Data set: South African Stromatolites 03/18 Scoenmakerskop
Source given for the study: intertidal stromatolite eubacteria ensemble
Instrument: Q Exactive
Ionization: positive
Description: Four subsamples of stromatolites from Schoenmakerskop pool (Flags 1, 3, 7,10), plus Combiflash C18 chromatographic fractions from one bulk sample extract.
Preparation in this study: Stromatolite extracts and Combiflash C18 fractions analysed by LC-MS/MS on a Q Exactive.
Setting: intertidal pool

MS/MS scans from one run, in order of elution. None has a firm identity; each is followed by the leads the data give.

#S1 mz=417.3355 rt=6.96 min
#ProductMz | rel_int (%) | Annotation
376.3198 | 100 | 
399.3257 | 43 | C27H43O2+ (H2O lost)
381.3170 | 42 | C27H41O+ (2 H2O lost)
95.0857 | 38 | C7H11+
81.0702 | 23 | C6H9+
83.0857 | 21 | C6H11+
109.1014 | 21 | C8H13+
269.1909 | 20 | 
417.3354 | 19 | C27H45O3+ (precursor)
105.0701 | 15 | C8H9+
353.3216 | 15 | C26H41+ (CH2O2 + H2O lost)
107.0857 | 15 | C8H11+
97.1013 | 15 | C7H13+
111.1168 | 14 | C8H15+
119.0857 | 13 | C9H11+
123.1169 | 12 | C9H15+
135.1168 | 12 | C10H15+
173.0964 | 12 | C12H13O+
133.1014 | 11 | C10H13+
121.1013 | 11 | C9H13+
147.1170 | 10 | C11H15+
149.1328 | 10 | C11H17+
ID: Best ion formula, uncertain: C27H45O3+. Confidence 0.84.
Ranked candidates for C27H44O3 [M+H]+: Calcitriol, C=C1C(=CC=C2CCCC3(C)C2CCC3C(C)CCCC(C)(C)O)CC(O)CC1O (0.10); epoxy-7alpha-hydroxycholesterol, CC(CCC1OC1(C)C)C1CCC2C3C(O)C=C4CC(O)CCC4(C)C3CCC12C (0.07); Secalciferol, C=C1CCC(O)CC1=CC=C1CCCC2(C)C1CCC2C(C)CCC(O)C(C)(C)O (0.07); other (0.76)

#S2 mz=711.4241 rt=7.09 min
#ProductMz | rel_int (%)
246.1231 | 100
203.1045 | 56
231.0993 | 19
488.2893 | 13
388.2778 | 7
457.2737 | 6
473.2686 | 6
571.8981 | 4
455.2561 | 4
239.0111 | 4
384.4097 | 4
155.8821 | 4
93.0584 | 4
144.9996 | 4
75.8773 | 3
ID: Ranked ion formulas (unconfirmed): C43H60NaO7+, score 0.20. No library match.

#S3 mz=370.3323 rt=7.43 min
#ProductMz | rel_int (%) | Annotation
100.0757 | 100 | C5H10NO+
115.0754 | 19 | C6H11O2+
132.1019 | 17 | C6H14NO2+
370.3322 | 6 | C22H44NO3+ (precursor)
95.0855 | 2 | 
114.0914 | 1 | 
ID: [M+H]+ of C22H43NO3; probably 6-(hexadecanoylamino)hexanoic acid, CCCCCCCCCCCCCCCC(=O)NCCCCCC(=O)O or a near isomer. Confidence 0.75.
